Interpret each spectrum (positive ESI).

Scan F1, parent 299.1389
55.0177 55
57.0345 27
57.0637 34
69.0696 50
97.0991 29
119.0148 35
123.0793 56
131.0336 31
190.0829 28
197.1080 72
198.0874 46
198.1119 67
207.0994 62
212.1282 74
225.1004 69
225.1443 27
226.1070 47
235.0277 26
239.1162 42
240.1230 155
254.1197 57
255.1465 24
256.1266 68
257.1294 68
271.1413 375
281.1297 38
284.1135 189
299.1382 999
Low-mass fragments fit 69.0696 C5H9+, 55.0177 C3H3O+. Formula: undetermined. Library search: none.

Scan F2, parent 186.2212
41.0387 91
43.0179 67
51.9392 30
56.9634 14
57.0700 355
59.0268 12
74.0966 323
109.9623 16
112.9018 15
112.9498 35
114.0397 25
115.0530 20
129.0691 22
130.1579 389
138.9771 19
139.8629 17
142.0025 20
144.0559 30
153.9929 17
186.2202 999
Tentative composition C12H28N+. This spectrum alone may not be enough to confirm it. Estimated probability 0.84.
Peaks:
- 186.2202 C12H28N+ (precursor)
- 130.1579 C8H20N+ (loss of C4H8)
- 74.0966 C4H12N+
- 57.0700 C4H9+
- 41.0387 C3H5+

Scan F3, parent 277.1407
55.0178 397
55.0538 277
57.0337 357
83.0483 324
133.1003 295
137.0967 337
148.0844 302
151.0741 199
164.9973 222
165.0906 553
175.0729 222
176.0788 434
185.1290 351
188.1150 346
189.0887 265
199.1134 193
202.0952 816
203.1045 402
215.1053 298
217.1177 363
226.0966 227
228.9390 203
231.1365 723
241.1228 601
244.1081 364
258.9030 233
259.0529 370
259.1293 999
Mass differences fit H2O to 259.1293. Low-mass fragments fit 133.1003 C10H13+, 57.0337 C3H5O+, 55.0538 C4H7+, 55.0178 C3H3O+. Formula: undetermined. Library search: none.

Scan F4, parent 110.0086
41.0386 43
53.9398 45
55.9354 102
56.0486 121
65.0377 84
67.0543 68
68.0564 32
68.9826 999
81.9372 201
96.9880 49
Likely inorganic or metal-containing ion. Estimated probability 0.80.

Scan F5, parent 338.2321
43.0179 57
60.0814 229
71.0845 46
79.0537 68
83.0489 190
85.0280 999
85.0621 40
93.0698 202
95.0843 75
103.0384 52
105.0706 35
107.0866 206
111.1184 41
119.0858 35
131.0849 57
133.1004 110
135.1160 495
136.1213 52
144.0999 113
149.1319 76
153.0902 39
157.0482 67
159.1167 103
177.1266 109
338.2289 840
Formula candidates: C19H32NO4+ (score 0.70, explains 66%). If C19H32NO4+: main product ions: 177.1266 C12H17O+, 159.1167 C12H15+, 157.0482 C7H9O4+, 149.1319 C11H17+, 135.1160 C10H15+, 133.1004 C10H13+, 131.0849 C10H11+, 103.0384 C4H7O3+, 93.0698 C7H9+, 85.0280 C4H5O2+, 83.0489 C5H7O+, 79.0537 C6H7+, 71.0845 C5H11+, 60.0814 C3H10N+, 43.0179 C2H3O+. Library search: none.

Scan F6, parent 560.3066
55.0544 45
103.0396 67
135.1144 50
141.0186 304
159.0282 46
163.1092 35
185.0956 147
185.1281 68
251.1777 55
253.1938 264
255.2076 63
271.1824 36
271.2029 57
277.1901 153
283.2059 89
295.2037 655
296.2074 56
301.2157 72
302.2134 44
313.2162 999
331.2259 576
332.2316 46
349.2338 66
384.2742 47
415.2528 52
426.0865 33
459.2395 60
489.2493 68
C27H46NO11+; most likely C27H42O11 as [M+NH4]+. No structure assigned. Class: Steroids and steroid derivatives. Estimated probability 0.87.
Structure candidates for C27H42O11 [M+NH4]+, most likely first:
- 12% CC12CCC(OC3OC(C(=O)O)C(O)C(O)C3O)CC1CCC1C2C(O)CC2(C)C1CCC2(O)C(=O)CO
- 9% Cortolone-3-glucuronide, CC12CC(OC3OC(C(=O)O)C(O)C(O)C3O)CCC1CCC1C2C(=O)CC2(C)C1CCC2(O)C(O)CO
- 79% not listed
Peaks:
- 489.2493 C27H37O8+ (loss of H9NO3)
- 415.2528 C18H39O10+
- 384.2742 C21H38NO5+
- 331.2259 C21H31O3+
- 301.2157 C20H29O2+
- 295.2037 C21H27O+
- 283.2059 C20H27O+
- 253.1938 C19H25+
- 185.0956 C13H13O+
- 159.0282 C6H7O5+
- 141.0186 C6H5O4+
- 103.0396 C4H7O3+
- 55.0544 C4H7+

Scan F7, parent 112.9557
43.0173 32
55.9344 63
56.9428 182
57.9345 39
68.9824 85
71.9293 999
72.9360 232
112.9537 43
Likely inorganic or metal-containing ion. Estimated probability 0.80.

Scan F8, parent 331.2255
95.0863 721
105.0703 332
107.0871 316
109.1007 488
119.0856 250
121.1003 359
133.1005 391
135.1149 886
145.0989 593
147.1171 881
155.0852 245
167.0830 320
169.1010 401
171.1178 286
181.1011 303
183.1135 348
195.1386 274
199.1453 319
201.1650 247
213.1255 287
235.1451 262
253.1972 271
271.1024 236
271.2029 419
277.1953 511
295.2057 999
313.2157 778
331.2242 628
Tentative composition C21H31O3+.

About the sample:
Source: Homo sapiens
MS platform: 6545 Q-TOF LC/MS
Study: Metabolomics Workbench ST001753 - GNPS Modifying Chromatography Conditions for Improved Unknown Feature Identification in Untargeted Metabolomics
